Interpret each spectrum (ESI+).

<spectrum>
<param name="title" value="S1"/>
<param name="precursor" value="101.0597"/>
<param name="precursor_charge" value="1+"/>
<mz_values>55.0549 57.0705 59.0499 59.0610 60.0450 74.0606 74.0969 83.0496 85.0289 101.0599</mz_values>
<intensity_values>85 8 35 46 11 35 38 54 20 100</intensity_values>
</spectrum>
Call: Mass differences fit H2O to 83.0496, C2H2O to 59.0499, CH2O2 to 55.0549. Peaks explained: 85.0289 C4H5O2+, 83.0496 C5H7O+, 59.0499 C3H7O+, 57.0705 C4H9+, 55.0549 C4H7+. [M+H]+ of C5H8O2; probably 5-valerolactone, O=C1CCCCO1 or a near isomer. Class: Lactones. Elutes at 518 s.
Possible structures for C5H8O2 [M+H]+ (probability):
  5-valerolactone, O=C1CCCCO1: 49%
  pent-3-enoic acid, CC=CCC(=O)O: 5%
  Gamma-Valerolactone, CC1CCC(=O)O1: 5%
  3,3-Dimethylacrylic acid, CC(C)=CC(=O)O: 5%
  something else: 36%

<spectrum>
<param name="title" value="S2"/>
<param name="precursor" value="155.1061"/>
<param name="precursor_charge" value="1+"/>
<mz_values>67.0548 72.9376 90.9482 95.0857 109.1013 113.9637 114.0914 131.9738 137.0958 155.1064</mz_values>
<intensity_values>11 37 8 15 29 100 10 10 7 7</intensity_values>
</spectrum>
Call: Mass differences fit CH2O2 to 109.1013, C2H4O2 to 95.0857. Fragment formulas: 137.0958 C9H13O+, 109.1013 C8H13+, 95.0857 C7H11+, 67.0548 C5H7+. Likely formula C9H14O2 ([M+H]+, ion C9H15O2+). Some main peaks are unassigned, so the spectrum may be mixed. Elutes at 518 s.

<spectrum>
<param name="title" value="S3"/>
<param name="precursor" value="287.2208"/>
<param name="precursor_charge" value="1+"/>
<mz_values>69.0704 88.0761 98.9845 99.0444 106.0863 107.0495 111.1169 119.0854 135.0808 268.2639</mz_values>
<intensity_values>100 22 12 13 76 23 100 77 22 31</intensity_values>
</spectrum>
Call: Fragment formulas: 111.1169 C8H15+, 69.0704 C5H9+. Likely 2,2,4-Trimethyl-1,3-pentadienol diisobutyrate, CC(C)C(=O)OCC(C)(C)C(OC(=O)C(C)C)C(C)C (C16H30O4, [M+H]+). Class: Carboxylic acids and derivatives. Elutes at 519 s.
Possible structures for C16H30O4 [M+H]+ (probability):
  2,2,4-Trimethyl-1,3-pentadienol diisobutyrate, CC(C)C(=O)OCC(C)(C)C(OC(=O)C(C)C)C(C)C: 79%
  something else: 21%

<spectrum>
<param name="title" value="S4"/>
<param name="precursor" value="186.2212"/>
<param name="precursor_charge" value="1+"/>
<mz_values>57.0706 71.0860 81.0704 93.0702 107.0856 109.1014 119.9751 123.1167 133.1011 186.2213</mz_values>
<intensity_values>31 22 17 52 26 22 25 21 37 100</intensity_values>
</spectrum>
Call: Peaks explained: 71.0860 C5H11+, 57.0706 C4H9+. Tentative composition C12H28N+. Elutes at 519 s.

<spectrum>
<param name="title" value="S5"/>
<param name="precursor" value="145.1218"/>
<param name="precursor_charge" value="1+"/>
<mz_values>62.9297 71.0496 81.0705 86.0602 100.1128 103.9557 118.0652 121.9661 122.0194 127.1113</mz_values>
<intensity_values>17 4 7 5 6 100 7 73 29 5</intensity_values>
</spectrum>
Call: Likely formula C8H16O2 ([M+H]+, ion C8H17O2+). Some main peaks are unassigned, so the spectrum may be mixed. Elutes at 520 s.

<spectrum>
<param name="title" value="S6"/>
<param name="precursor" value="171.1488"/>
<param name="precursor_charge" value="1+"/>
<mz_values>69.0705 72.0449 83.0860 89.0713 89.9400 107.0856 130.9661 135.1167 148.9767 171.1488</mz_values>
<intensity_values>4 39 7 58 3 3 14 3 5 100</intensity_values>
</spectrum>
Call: Main product ions: 89.0713 C3H9N2O+, 83.0860 C6H11+, 72.0449 C3H6NO+. [M+H]+ of C9H18N2O; a weak lead is 3-Cyclohexyl-1,1-dimethylurea, CN(C)C(=O)NC1CCCCC1 or something close to it. Elutes at 521 s.
Possible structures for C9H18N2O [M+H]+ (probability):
  3-Cyclohexyl-1,1-dimethylurea, CN(C)C(=O)NC1CCCCC1: 28%
  something else: 72%

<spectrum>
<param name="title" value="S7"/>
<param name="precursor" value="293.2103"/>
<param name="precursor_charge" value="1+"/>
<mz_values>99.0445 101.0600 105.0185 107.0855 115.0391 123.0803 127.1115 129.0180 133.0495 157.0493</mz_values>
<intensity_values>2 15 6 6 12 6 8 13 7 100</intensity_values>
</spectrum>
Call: Tentative composition C18H29O3+. A better scan would help confirm this. Some main peaks are unassigned, so the spectrum may be mixed. Elutes at 522 s.

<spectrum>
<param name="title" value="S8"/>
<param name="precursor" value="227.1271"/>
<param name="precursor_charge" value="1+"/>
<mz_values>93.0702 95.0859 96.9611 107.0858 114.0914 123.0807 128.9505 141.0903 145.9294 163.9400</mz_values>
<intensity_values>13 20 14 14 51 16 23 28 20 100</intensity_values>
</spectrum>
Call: Mass differences fit C5H8O4 to 95.0859. Fragments: 141.0903 C8H13O2+, 95.0859 C7H11+. Likely formula C12H18O4 ([M+H]+, ion C12H19O4+). Some main peaks are unassigned, so the spectrum may be mixed. Elutes at 522 s.

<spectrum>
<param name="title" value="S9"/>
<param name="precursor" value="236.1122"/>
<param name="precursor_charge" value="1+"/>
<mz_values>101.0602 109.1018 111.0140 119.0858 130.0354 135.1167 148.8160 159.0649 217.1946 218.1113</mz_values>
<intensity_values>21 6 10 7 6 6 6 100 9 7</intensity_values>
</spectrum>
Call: Peaks explained: 159.0649 C7H11O4+, 109.1018 C8H13+, 101.0602 C5H9O2+. Tentatively triacetin, CC(=O)OCC(COC(C)=O)OC(C)=O (C9H14O6, [M+NH4]+). Class: Carboxylic acids and derivatives. Elutes at 523 s.
Possible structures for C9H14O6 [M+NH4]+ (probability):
  triacetin, CC(=O)OCC(COC(C)=O)OC(C)=O: 70%
  1,1-diacetyloxypropan-2-yl acetate, CC(=O)OC(C)C(OC(C)=O)OC(C)=O: 6%
  something else: 24%

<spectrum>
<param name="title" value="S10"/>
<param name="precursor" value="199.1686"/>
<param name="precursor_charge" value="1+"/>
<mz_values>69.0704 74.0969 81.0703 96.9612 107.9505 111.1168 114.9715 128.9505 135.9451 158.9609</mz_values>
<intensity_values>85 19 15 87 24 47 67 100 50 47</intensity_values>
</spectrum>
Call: Fragments: 111.1168 C8H15+, 81.0703 C6H9+, 69.0704 C5H9+. Likely formula C12H22O2 ([M+H]+, ion C12H23O2+). Some main peaks are unassigned, so the spectrum may be mixed. Elutes at 525 s.

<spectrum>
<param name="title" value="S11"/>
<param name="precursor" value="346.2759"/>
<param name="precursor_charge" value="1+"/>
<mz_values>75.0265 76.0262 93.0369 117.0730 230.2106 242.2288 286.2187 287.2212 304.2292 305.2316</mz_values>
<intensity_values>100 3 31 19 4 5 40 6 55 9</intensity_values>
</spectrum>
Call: Mass differences fit C3H6 to 304.2292. Tentative formulas, best first: C19H40NO2S+ 0.17. Elutes at 525 s.

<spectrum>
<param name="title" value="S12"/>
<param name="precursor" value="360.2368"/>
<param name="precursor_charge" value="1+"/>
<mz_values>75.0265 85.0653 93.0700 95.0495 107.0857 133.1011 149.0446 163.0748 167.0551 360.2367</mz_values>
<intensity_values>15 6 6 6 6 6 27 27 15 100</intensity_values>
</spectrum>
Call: Fragments with one fitting formula: 133.1011 C10H13+, 107.0857 C8H11+, 93.0700 C7H9+, 85.0653 C5H9O+. Elutes at 525 s.

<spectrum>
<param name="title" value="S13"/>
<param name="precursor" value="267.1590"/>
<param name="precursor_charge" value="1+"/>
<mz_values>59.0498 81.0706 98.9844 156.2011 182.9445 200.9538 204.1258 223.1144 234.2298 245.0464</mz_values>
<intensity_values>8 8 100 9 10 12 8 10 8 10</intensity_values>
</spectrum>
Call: The ion is C15H23O4+. A better scan would help confirm this. Some main peaks are unassigned, so the spectrum may be mixed. Elutes at 525 s.

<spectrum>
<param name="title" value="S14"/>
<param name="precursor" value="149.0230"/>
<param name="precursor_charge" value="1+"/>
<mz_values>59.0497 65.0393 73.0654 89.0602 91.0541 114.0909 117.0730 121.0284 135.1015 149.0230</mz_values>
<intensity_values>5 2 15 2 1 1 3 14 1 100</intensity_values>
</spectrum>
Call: Mass differences fit CO to 121.0284. Peaks explained: 121.0284 C7H5O2+, 65.0393 C5H5+. The ion is C8H5O3+. Possibly formed in the source. Elutes at 526 s.

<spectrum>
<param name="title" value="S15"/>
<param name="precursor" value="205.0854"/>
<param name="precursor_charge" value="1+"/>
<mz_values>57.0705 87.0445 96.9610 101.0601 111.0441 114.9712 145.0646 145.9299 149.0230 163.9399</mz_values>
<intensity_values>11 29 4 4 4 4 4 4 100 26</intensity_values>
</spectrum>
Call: Mass differences fit C4H8 to 149.0230. Assigned ions: 149.0230 C8H5O3+, 87.0445 C4H7O2+. Tentatively Monobutyl phthalate, CCCCOC(=O)c1ccccc1C(=O)O (C12H14O4, [M+H-H2O]+). Elutes at 526 s.
Possible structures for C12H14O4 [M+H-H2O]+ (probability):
  Monobutyl phthalate, CCCCOC(=O)c1ccccc1C(=O)O: 64%
  something else: 36%

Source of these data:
Organisms in the study include: Bacteria, Fungi
Acquired on: Q Exactive Plus
Setting: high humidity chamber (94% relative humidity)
Material: building material coupon swab
Data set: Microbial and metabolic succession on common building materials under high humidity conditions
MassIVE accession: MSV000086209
